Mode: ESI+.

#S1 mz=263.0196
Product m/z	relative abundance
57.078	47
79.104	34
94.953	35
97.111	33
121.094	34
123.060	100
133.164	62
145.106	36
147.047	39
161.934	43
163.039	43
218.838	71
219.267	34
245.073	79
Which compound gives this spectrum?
No formula scored well. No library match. Eluted at 58.6 min.

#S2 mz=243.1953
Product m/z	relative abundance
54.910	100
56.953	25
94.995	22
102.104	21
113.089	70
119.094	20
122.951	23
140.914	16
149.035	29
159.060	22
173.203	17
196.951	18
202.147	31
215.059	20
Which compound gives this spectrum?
No formula scored well. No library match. Eluted at 58.6 min.

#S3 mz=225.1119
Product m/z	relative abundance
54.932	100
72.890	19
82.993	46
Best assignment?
The ion is C12H17O4+. A better scan would help confirm this. Some main peaks are unassigned, so the spectrum may be mixed. Eluted at 58.6 min.

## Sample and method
Organism or sample type: Homo sapiens
Instrument: Orbitrap Eclipse
Run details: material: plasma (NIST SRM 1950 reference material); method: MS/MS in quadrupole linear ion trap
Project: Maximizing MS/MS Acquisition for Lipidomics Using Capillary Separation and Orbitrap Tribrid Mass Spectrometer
